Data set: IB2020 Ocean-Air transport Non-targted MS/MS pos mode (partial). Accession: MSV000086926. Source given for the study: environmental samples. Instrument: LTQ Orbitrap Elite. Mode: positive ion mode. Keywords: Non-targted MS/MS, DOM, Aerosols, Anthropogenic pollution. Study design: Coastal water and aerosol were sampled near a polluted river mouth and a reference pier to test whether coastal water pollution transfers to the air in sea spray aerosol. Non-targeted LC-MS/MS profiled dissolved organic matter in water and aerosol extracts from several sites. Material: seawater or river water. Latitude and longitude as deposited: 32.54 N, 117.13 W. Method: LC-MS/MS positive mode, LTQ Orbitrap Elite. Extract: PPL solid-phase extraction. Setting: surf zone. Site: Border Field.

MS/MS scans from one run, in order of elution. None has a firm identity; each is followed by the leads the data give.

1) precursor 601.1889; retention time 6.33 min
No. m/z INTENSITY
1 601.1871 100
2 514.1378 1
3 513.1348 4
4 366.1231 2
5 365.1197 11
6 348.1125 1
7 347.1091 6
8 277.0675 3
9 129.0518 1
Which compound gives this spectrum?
Likely O=C(OCCOCCO)c1ccccc1C(=O)OCCOCCOC(=O)c1ccccc1C(=O)OCCOCCO (C28H34O13, [M+Na]+). Likely class: Carboxylic acids and derivatives. Confidence 0.72.
Assigned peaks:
129.0518 C4H10NaO3+
277.0675 C12H14NaO6+
347.1091 C16H20NaO7+
365.1197 C16H22NaO8+
513.1348 C24H26NaO11+ loss of C4H8O2
601.1871 C28H34NaO13+ (precursor)
Structure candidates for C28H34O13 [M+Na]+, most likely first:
O=C(OCCOCCO)c1ccccc1C(=O)OCCOCCOC(=O)c1ccccc1C(=O)OCCOCCO, p=0.72
other, p=0.28

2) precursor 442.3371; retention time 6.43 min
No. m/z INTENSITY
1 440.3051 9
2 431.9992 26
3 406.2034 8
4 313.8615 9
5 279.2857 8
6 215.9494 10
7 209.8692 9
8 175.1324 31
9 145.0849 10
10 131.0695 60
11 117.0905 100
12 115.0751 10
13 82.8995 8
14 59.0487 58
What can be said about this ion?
Likely PPG (7), CC(O)COC(C)COC(C)COC(C)COC(C)COC(C)COC(C)CO (C21H44O8, [M+NH4]+). Confidence 0.86.
Assigned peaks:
59.0487 C3H7O+
115.0751 C6H11O2+
117.0905 C6H13O2+
131.0695 C6H11O3+
145.0849 C7H13O3+
175.1324 C9H19O3+
Structure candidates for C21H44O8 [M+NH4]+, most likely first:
PPG (7), CC(O)COC(C)COC(C)COC(C)COC(C)COC(C)COC(C)CO, p=0.86
other, p=0.14

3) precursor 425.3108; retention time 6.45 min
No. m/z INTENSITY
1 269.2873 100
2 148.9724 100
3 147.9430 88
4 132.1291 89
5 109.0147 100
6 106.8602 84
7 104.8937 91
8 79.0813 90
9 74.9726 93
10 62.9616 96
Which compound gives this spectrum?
Ion formula C21H45O8+; adduct and structure open. This scan alone may not settle the call.

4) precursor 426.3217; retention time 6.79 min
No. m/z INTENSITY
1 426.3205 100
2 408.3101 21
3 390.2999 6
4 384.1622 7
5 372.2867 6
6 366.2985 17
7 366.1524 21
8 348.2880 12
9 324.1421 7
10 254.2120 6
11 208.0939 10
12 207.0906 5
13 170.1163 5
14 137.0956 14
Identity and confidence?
Ion formula C24H44NO5+; adduct and structure open. Confidence 1.00.
Assigned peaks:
137.0956 C9H13O+
170.1163 C9H16NO2+
348.2880 C22H38NO2+ loss of C2H6O3
366.2985 C22H40NO3+ loss of C2H4O2
390.2999 C24H40NO3+ loss of 2 H2O
408.3101 C24H42NO4+ loss of H2O
426.3205 C24H44NO5+ (precursor)

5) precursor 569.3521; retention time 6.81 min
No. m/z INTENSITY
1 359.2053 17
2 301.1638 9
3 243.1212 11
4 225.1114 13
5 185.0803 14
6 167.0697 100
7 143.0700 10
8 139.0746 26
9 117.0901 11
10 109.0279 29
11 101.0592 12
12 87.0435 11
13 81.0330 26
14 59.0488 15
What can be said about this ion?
Best ion formula, uncertain: C27H53O12+. This scan alone may not settle the call. Confidence 0.74.
Assigned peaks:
59.0488 C3H7O+
81.0330 C5H5O+
87.0435 C4H7O2+
101.0592 C5H9O2+
109.0279 C6H5O2+
117.0901 C6H13O2+
139.0746 C8H11O2+
143.0700 C7H11O3+
167.0697 C9H11O3+
185.0803 C9H13O4+
225.1114 C12H17O4+
243.1212 C12H19O5+
301.1638 C15H25O6+

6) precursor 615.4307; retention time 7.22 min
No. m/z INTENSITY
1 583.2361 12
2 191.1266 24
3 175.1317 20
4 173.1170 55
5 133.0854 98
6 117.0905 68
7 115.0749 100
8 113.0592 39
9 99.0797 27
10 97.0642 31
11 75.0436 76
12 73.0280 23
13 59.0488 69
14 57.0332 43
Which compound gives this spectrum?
Tentatively CC(O)COC(C)COC(C)COC(COCC(C)OCC(C)OC(C)CO)COCC(C)OCC(C)OC(C)CO or a related isomer (C30H62O12, [M+H]+). Confidence 0.52.
Assigned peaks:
57.0332 C3H5O+
59.0488 C3H7O+
73.0280 C3H5O2+
75.0436 C3H7O2+
97.0642 C6H9O+
99.0797 C6H11O+
113.0592 C6H9O2+
115.0749 C6H11O2+
117.0905 C6H13O2+
133.0854 C6H13O3+
173.1170 C9H17O3+
175.1317 C9H19O3+
191.1266 C9H19O4+
Structure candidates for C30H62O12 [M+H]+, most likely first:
CC(O)COC(C)COC(C)COCC(COCC(C)OCC(C)OCC(C)O)OCC(C)OCC(C)OCC(C)O, p=0.07
CC(CO)OCC(C)OCC(C)OCC(C)OCC(C)OCC(C)OCC(C)OCC(C)OCC(C)OCC(O)CO (in silico), p=0.05
COCCOCC(O)COC(C)COC(C)COC(C)COC(C)COC(C)COC(C)COC(C)COC(C)CO, p=0.04
CC(O)COC(C)COC(C)COC(COCC(C)OCC(C)OC(C)CO)COCC(C)OCC(C)OC(C)CO, p=0.03
other, p=0.81

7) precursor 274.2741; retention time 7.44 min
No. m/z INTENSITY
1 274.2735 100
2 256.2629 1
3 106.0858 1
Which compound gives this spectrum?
Ion formula C16H36NO2+; adduct and structure open. This scan alone may not settle the call. Confidence 0.94.
Assigned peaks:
256.2629 C16H34NO+ loss of H2O
274.2735 C16H36NO2+ (precursor)

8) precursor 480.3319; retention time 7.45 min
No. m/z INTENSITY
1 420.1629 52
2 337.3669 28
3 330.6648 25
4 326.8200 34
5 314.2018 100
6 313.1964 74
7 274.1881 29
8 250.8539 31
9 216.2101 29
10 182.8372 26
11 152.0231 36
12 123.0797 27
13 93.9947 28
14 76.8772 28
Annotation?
Ion formula C27H46NO6+; adduct and structure open. This scan alone may not settle the call.

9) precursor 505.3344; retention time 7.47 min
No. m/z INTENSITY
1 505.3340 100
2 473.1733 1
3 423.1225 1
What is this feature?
Ion formula C24H50NaO9+; adduct and structure open. Another ion of the same compound would help confirm this.

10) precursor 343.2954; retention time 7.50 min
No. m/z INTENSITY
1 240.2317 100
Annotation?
Ion formula C19H39N2O3+; adduct and structure open. Likely class: Carboxylic acids and derivatives. This scan alone may not settle the call. Confidence 0.98.
Assigned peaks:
240.2317 C15H30NO+

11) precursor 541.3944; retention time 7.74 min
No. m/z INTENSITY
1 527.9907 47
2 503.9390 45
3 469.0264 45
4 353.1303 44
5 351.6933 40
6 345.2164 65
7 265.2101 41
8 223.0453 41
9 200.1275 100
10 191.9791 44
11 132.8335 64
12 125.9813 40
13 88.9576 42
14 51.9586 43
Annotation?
Best ion formula, uncertain: C27H57O10+. This scan alone may not settle the call.

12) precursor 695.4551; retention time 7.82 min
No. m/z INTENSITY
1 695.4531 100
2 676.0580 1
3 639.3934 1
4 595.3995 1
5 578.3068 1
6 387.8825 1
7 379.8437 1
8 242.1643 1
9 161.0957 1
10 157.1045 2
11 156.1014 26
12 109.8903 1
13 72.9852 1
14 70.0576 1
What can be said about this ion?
Best ion formula, uncertain: C33H68NaO13+. Another ion of the same compound would help confirm this.

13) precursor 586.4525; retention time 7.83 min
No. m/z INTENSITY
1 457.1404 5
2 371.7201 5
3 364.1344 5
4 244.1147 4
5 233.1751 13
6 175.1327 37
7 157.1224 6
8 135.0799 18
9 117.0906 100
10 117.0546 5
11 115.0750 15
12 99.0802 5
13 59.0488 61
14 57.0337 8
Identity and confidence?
Best ion formula, uncertain: C29H64NO10+. Confidence 0.51.
Assigned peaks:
57.0337 C3H5O+
59.0488 C3H7O+
99.0802 C6H11O+
115.0750 C6H11O2+
117.0546 C5H9O3+
117.0906 C6H13O2+
135.0799 C9H11O+
157.1224 C9H17O2+
175.1327 C9H19O3+

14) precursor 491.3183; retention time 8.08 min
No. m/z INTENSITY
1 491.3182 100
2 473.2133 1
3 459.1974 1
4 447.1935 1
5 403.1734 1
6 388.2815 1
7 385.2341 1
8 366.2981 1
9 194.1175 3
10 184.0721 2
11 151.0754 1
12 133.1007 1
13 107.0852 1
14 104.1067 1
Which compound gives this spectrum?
Low-mass fragments fit 133.1007 C10H13+, 107.0852 C8H11+, 104.1067 C5H14NO+. Commonly read as 104.1067 (choline), though other structures fit. No formula scored well. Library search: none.

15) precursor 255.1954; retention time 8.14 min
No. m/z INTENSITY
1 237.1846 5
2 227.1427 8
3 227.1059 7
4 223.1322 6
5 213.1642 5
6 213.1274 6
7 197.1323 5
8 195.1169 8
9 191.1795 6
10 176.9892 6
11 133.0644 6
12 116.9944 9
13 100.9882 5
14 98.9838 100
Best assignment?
C15H27O3+; most likely C15H26O3 as [M+H]+. No structure assigned.
